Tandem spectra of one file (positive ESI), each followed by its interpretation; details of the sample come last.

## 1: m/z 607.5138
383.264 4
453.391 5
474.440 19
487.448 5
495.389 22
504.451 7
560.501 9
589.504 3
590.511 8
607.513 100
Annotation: Reads as inorganic or metal-containing ion. A better scan would help confirm this. Confidence 0.78. RT 1585 s.

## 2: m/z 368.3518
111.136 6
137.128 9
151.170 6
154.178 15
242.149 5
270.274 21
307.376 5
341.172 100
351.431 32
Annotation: Ion formula probably C23H46NO2+. Much of the strong signal is not assigned to this ion. RT 1588 s.

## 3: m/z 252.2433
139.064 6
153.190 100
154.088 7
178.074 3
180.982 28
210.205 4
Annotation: The ion is C15H30N3+. A better scan would help confirm this. Much of the strong signal is not assigned to this ion. RT 1590 s.

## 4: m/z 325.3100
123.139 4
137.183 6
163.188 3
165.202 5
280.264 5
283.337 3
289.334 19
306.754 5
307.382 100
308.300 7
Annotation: The ion is C21H41O2+. A better scan would help confirm this. Much of the strong signal is not assigned to this ion. RT 1590 s.

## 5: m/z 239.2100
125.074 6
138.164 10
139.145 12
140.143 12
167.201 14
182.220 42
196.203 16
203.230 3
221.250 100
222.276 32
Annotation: The ion is C14H27N2O+. A better scan would help confirm this. Much of the strong signal is not assigned to this ion. RT 1592 s.

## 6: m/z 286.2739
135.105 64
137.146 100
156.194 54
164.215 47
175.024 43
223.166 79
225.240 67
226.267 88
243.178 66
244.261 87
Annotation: Ion formula probably C17H36NO2+. RT 1593 s.

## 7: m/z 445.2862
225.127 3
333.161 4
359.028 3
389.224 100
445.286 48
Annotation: Formula candidates: C27H42O3P+, score 0.08. Neutral losses: C4H8 to 389.224. RT 1597 s.

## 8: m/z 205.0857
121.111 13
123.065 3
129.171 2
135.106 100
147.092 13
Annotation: Ion formula probably C12H13O3+. A better scan would help confirm this. Much of the strong signal is not assigned to this ion. RT 1603 s.

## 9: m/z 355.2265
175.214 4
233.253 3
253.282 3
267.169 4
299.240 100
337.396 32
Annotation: Ion formula probably C23H31O3+. A better scan would help confirm this. RT 1604 s.

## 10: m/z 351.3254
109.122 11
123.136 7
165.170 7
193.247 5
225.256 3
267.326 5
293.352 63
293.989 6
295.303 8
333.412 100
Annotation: The ion is C23H43O2+. A better scan would help confirm this. Much of the strong signal is not assigned to this ion. RT 1606 s.

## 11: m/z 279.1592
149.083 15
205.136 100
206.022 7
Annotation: The ion is C16H23O4+. A better scan would help confirm this. Much of the strong signal is not assigned to this ion. RT 1614 s.

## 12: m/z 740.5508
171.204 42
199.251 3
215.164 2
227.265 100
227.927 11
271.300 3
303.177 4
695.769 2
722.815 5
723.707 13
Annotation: Ion formula probably C38H78NO12+. A better scan would help confirm this. Much of the strong signal is not assigned to this ion. RT 1616 s.

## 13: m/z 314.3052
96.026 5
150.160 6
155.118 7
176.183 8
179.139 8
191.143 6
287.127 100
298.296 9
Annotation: Ion formula probably C19H40NO2+. Much of the strong signal is not assigned to this ion. RT 1617 s.

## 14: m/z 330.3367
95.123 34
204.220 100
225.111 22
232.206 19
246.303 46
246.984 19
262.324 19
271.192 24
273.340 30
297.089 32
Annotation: Ion formula probably C20H44NO2+. Much of the strong signal is not assigned to this ion. RT 1619 s.

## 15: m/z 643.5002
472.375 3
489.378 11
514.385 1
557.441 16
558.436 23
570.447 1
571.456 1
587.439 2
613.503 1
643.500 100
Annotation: Reads as inorganic or metal-containing ion. A better scan would help confirm this. Confidence 0.78. RT 1621 s.

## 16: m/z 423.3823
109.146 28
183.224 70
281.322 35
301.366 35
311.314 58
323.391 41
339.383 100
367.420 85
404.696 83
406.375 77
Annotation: The ion is C27H51O3+. A better scan would help confirm this. Much of the strong signal is not assigned to this ion. RT 1623 s.

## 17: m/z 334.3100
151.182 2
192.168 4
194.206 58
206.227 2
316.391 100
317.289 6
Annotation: Ion formula probably C22H40NO+. A better scan would help confirm this. Much of the strong signal is not assigned to this ion. RT 1623 s.

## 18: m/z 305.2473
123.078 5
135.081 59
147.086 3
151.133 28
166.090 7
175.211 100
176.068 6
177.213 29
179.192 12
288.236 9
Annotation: The ion is C20H33O2+. A better scan would help confirm this. Much of the strong signal is not assigned to this ion. RT 1627 s.

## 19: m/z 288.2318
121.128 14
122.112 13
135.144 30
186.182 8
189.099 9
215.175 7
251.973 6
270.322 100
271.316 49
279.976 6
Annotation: Ion formula probably C19H30NO+. A better scan would help confirm this. RT 1628 s.

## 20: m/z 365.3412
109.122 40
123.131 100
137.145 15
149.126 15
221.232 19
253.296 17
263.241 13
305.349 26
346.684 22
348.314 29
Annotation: The ion is C24H45O2+. A better scan would help confirm this. Much of the strong signal is not assigned to this ion. RT 1630 s.

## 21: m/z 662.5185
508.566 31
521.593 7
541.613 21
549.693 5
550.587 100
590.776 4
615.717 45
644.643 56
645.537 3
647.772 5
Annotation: Reads as inorganic or metal-containing ion. Confidence 0.80. RT 1631 s.

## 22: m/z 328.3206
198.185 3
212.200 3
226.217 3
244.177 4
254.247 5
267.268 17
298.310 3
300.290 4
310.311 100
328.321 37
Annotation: [M+H]+ of C20H41NO2; a weak lead is NAE 18:0, CCCCCCCCCCCCCCCCCC(=O)NCCO or something close to it. Confidence 0.57. RT 1633 s.
Assigned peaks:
254.247 C16H32NO+ (C4H10O lost)
267.268 C18H35O+ (C2H7NO lost)
300.290 C18H38NO2+ (C2H4 lost)
310.311 C20H40NO+ (H2O lost)
328.321 C20H42NO2+ (precursor)
Ranked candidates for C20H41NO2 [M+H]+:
NAE 18:0, CCCCCCCCCCCCCCCCCC(=O)NCCO 0.35
N-(hydroxymethyl)-N-methyloctadecanamide, CCCCCCCCCCCCCCCCCC(=O)N(C)CO 0.07
something else 0.58

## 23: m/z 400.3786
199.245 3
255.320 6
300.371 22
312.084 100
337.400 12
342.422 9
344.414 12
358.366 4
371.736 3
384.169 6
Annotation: Ion formula probably C24H50NO3+. Much of the strong signal is not assigned to this ion. RT 1639 s.

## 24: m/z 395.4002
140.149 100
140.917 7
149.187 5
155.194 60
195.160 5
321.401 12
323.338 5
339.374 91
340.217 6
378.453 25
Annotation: Ion formula probably C25H51N2O+. A better scan would help confirm this. Much of the strong signal is not assigned to this ion. RT 1642 s.

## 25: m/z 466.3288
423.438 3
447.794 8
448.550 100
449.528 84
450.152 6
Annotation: Ion formula probably C23H49NO6P+. Much of the strong signal is not assigned to this ion. RT 1642 s.

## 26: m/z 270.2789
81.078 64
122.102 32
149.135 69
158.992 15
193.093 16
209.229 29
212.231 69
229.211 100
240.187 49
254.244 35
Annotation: Ion formula probably C17H36NO+. Much of the strong signal is not assigned to this ion. RT 1645 s.

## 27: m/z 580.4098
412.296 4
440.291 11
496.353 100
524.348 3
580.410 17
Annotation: Ion formula probably C35H54N3O4+. Confidence 0.64. RT 1645 s.
Assigned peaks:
440.291 C26H38N3O3+
496.353 C30H46N3O3+ (C5H8O lost)
580.410 C35H54N3O4+ (precursor)

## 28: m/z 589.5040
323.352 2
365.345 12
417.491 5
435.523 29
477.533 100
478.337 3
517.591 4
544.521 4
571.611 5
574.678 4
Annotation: Reads as inorganic or metal-containing ion. A better scan would help confirm this. Confidence 0.78. RT 1649 s.

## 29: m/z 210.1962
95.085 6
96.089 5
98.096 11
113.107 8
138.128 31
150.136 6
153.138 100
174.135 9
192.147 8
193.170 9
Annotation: Ion C12H24N3+, likely [M+H]+ of C12H23N3; structure open. Confidence 0.82. RT 1651 s.
Assigned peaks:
95.085 C7H11+
98.096 C6H12N+
113.107 C6H13N2+ (C6H11N lost)
138.128 C9H16N+ (C3H8N2 lost)
153.138 C9H17N2+ (C3H7N lost)
193.170 C12H21N2+ (NH3 lost)

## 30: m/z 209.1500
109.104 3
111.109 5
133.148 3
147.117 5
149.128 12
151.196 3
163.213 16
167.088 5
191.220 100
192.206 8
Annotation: Neutral losses: C2H4O2 to 149.128. Small ions: 149.128 C6H17N2O2+. RT 1654 s.

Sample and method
Organism or sample type: Homo sapiens
Acquired on: LTQ Orbitrap Velos
Study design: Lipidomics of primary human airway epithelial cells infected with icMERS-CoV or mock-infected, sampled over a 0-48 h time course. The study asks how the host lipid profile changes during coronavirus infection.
Sample: time: 12 h; material: primary human airway epithelial cells; treatment: mock infection; method: lipidomics LC-MS/MS positive mode, HSS T3 column, LTQ Orbitrap Velos
Data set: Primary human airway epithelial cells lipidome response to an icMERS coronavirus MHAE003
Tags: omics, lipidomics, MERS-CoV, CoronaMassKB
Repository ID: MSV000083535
